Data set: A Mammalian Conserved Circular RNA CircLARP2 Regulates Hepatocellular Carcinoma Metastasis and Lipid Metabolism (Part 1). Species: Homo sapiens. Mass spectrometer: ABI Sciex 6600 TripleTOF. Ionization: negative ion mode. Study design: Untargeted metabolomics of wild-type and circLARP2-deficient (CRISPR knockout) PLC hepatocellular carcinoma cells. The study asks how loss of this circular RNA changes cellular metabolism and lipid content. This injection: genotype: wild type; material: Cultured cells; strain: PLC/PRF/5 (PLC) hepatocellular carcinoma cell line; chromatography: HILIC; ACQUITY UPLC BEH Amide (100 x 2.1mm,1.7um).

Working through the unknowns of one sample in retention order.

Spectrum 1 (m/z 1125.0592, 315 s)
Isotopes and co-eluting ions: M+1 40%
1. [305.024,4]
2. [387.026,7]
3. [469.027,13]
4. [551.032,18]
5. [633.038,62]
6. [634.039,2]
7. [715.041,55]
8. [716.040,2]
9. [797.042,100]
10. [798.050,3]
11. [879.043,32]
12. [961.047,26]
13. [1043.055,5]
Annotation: Reads as salt cluster ion (C28H42O28Na13-). Estimated probability 0.58.

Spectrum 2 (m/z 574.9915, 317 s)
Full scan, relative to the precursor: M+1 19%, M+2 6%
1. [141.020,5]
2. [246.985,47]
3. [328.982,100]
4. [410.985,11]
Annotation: Reads as inorganic or metal-containing ion. Estimated probability 0.80.

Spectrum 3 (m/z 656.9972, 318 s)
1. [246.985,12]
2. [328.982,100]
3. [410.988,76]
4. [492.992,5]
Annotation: Reads as inorganic or metal-containing ion. Estimated probability 0.80.

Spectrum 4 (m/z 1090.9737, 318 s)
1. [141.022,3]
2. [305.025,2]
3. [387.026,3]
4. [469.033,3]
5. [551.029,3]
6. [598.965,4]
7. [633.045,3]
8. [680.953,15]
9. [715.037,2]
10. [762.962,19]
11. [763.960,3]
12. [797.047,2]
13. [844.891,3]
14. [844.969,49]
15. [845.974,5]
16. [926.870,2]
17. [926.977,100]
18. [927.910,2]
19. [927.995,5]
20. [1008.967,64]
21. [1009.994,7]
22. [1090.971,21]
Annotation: Reads as salt cluster ion (C24H39O28PNa9K2-). Estimated probability 0.89.

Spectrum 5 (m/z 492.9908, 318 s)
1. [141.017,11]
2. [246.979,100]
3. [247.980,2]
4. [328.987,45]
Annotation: Reads as inorganic or metal-containing ion. Estimated probability 0.80.

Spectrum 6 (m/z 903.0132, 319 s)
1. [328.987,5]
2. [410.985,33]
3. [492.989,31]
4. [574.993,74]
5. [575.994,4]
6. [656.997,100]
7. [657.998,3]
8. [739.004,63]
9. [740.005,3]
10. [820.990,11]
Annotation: Reads as salt cluster ion (C20H31O22F3Na8K-). Estimated probability 0.91.

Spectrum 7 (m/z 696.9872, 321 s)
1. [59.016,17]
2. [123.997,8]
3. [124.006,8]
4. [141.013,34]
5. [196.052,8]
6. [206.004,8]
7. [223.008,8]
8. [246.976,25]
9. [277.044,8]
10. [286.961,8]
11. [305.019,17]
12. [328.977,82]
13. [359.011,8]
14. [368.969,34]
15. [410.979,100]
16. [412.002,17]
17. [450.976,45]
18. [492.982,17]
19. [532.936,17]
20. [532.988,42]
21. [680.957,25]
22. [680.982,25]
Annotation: Reads as inorganic or metal-containing ion. Estimated probability 0.80.

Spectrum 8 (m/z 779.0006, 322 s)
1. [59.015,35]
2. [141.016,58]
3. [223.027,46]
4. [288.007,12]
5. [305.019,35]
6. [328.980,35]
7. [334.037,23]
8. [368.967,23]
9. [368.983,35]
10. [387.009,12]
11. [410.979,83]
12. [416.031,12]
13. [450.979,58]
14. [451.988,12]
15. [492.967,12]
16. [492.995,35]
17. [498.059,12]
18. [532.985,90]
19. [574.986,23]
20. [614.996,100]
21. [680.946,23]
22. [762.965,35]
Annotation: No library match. Formula: undetermined. Fragments with one fitting formula: 59.015 C2H3O2-.

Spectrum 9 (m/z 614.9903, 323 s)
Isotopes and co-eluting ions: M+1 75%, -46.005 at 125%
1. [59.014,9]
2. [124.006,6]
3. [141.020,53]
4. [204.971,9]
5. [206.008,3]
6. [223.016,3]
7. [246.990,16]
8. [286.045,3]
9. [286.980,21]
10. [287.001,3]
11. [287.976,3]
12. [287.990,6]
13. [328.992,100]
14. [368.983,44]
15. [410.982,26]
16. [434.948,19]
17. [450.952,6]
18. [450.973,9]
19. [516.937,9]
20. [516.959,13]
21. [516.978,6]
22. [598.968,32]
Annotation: Reads as inorganic or metal-containing ion. A better scan would help confirm this. Estimated probability 0.78.

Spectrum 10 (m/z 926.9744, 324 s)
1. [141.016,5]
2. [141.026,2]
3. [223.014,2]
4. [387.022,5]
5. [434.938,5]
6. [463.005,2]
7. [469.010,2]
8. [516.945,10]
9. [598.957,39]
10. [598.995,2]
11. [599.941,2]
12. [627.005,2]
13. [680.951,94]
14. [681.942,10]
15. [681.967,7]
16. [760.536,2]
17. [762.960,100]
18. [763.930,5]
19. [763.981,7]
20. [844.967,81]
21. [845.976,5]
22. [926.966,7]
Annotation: Reads as salt cluster ion (C20H33O24PNa7K2-). Estimated probability 0.91.

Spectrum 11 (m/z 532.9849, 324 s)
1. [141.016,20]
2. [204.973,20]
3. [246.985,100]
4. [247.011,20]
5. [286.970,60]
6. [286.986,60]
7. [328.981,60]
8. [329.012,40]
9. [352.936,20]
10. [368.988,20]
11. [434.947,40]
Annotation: Reads as inorganic or metal-containing ion. Estimated probability 0.80. The spectrum may be mixed.

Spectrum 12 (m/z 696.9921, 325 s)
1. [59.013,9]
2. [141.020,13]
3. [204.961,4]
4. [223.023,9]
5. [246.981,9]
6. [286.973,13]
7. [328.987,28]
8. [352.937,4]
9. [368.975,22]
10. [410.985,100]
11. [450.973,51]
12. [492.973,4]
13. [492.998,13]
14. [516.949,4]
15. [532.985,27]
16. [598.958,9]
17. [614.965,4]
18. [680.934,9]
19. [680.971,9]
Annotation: Reads as inorganic or metal-containing ion. Estimated probability 0.80.

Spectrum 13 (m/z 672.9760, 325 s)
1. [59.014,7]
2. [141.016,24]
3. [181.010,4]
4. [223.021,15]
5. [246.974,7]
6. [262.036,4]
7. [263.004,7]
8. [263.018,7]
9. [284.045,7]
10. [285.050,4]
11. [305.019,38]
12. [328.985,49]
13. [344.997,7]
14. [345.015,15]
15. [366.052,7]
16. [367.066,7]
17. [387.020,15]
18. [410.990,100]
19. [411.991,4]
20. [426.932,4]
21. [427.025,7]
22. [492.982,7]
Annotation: Reads as salt cluster ion (C12H20N2O19Na6K-). Estimated probability 0.74.

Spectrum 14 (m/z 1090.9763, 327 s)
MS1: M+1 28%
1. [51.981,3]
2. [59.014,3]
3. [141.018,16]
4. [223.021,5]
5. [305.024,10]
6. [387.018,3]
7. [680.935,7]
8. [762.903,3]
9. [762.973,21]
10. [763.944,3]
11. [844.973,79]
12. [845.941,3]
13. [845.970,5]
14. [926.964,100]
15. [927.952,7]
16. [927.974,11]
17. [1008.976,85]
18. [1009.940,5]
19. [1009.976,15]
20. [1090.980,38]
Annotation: Reads as salt cluster ion (C24H39O28PNa9K2-). Estimated probability 0.89.

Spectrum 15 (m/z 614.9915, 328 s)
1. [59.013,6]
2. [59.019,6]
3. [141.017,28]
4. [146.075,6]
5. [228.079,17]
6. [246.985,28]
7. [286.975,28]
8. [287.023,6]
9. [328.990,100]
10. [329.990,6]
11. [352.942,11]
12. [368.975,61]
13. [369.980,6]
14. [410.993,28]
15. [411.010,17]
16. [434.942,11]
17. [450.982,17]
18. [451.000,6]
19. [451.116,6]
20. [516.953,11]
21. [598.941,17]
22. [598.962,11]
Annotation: Reads as inorganic or metal-containing ion. Estimated probability 0.80.

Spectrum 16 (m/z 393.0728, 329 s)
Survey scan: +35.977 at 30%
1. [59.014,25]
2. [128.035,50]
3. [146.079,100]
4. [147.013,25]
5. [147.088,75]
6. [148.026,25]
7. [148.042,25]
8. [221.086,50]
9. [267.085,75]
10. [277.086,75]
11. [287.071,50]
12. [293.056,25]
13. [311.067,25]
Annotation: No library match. Candidate ion formulas, none certain: C18H15F2N2O4S-, score 0.12. Fragments with one fitting formula: 59.014 C2H3O2-.

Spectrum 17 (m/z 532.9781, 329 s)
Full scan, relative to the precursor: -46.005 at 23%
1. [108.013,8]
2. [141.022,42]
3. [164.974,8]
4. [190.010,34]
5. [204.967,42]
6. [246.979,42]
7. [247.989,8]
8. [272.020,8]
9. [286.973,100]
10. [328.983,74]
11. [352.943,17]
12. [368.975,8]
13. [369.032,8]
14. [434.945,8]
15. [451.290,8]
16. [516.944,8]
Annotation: Reads as inorganic or metal-containing ion. Estimated probability 0.80.

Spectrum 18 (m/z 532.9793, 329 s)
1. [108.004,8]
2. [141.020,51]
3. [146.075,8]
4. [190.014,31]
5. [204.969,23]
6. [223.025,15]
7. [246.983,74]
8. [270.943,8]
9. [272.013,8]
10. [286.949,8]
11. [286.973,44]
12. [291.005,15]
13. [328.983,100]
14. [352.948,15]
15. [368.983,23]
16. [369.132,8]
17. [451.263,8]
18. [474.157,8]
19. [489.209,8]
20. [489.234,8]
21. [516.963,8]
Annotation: Reads as inorganic or metal-containing ion. Estimated probability 0.80.

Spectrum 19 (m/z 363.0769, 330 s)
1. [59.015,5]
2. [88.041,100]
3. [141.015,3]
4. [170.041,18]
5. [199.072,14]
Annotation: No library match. Formula: undetermined. Fragments with one fitting formula: 88.041 C3H6NO2-, 59.015 C2H3O2-.

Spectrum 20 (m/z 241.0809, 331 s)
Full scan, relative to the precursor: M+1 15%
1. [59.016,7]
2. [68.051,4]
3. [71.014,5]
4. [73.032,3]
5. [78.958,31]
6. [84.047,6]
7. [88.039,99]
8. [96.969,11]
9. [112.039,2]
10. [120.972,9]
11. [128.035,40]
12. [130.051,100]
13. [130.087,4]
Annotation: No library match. Formula: undetermined. Fragments with one fitting formula: 130.051 C5H8NO3-, 84.047 C4H6NO-, 71.014 C3H3O2-.

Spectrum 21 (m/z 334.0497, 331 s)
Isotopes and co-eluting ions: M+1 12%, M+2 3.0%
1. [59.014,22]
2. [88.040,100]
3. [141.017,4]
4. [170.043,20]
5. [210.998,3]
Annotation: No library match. Formula: undetermined. Fragments with one fitting formula: 88.040 C3H6NO2-, 59.014 C2H3O2-.

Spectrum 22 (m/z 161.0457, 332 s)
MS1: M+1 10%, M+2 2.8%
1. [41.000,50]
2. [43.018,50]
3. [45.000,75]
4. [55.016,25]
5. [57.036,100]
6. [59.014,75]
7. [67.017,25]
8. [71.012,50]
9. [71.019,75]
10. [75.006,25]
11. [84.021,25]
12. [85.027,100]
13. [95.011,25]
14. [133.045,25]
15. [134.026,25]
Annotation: Best ion formula, uncertain: C6H9O5-. A better scan would help confirm this. Some main peaks are unassigned, so the spectrum may be mixed.
